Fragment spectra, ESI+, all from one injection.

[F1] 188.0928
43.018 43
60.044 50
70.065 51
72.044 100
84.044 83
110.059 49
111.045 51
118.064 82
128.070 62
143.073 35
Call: Ion C8H14NO4+, likely [M+H]+ of C8H13NO4; structure open. Observed at 7.7 min.
Fragment ions: 128.070 C6H10NO2+ loss of C2H4O2; 110.059 C6H8NO+ loss of C2H6O3; 84.044 C4H6NO+; 72.044 C3H6NO+; 70.065 C4H8N+; 60.044 C2H6NO+; 43.018 C2H3O+

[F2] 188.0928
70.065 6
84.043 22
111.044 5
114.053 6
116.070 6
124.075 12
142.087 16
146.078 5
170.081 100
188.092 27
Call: Ion C8H14NO4+, likely [M+H]+ of C8H13NO4; structure open. Observed at 8.9 min.
Fragment ions: 188.092 precursor; 170.081 C8H12NO3+ loss of H2O; 142.087 C7H12NO2+ loss of CH2O2; 124.075 C7H10NO+ loss of CH2O2 + H2O; 116.070 C5H10NO2+ loss of C3H4O2; 111.044 C6H7O2+ loss of C2H7NO2; 84.043 C4H6NO+; 70.065 C4H8N+

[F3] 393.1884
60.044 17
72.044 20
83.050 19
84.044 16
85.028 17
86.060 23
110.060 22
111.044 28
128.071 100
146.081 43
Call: Ion C16H29N2O9+, likely [M+H]+ of C16H28N2O9; structure open. Likely class: Organooxygen compounds. Observed at 9.5 min.
Possible structures for C16H28N2O9 [M+H]+ (probability): CC(=O)NC1C(O)C(C)OC(OC2C(O)C(C)OC(O)C2NC(C)=O)C1O (in silico) 0.08; CC(=O)NC1C(C)OC(OC2C(O)C(O)OC(C)C2NC(C)=O)C(O)C1O 0.06; something else 0.86
Fragment ions: 146.081 C6H12NO3+; 128.071 C6H10NO2+; 111.044 C6H7O2+; 110.060 C6H8NO+; 86.060 C4H8NO+; 85.028 C4H5O2+; 84.044 C4H6NO+; 83.050 C5H7O+; 72.044 C3H6NO+; 60.044 C2H6NO+

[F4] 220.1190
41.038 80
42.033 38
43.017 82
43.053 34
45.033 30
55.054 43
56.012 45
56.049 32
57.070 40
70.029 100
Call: [M+H]+ of C9H17NO5, probably pantothenic acid, CC(C)(CO)C(O)C(=O)NCCC(=O)O. Observed at 10.0 min.
Possible structures for C9H17NO5 [M+H]+ (probability): pantothenic acid, CC(C)(CO)C(O)C(=O)NCCC(=O)O 0.83; 3-[(3,5-dihydroxy-3-methylpentanoyl)amino]propanoic acid, CC(O)(CCO)CC(=O)NCCC(=O)O 0.03; something else 0.14
Fragment ions: 70.029 C3H4NO+; 57.070 C4H9+; 56.049 C3H6N+; 56.012 C2H2NO+; 55.054 C4H7+; 45.033 C2H5O+; 43.017 C2H3O+; 42.033 C2H4N+; 41.038 C3H5+

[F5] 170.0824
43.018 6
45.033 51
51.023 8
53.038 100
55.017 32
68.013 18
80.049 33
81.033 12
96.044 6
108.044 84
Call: Ion C8H12NO3+, likely [M+H]+ of C8H11NO3; structure open. Observed at 12.7 min.
Fragment ions: 108.044 C6H6NO+ loss of C2H6O2; 96.044 C5H6NO+ loss of C3H6O2; 81.033 C5H5O+ loss of C3H7NO2; 80.049 C5H6N+ loss of C3H6O3; 68.013 C3H2NO+; 55.017 C3H3O+; 53.038 C4H5+; 51.023 C4H3+; 45.033 C2H5O+; 43.018 C2H3O+

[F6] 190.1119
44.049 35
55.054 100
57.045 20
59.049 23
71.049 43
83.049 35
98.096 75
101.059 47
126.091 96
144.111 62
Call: Small ions: 98.096 C6H12N+, 57.045 C2H5N2+, 55.054 C4H7+, 44.049 C2H6N+. Observed at 15.0 min.

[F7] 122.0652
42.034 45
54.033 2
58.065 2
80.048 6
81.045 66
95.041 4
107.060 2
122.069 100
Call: No confident match or formula. Observed at 21.9 min.

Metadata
Organism: Mus musculus
Mass spectrometer: Agilent 6545 series quadrupole
Material: feces
Mouse group: C
Strain: C57BL/6
Time: day 5
Dataset: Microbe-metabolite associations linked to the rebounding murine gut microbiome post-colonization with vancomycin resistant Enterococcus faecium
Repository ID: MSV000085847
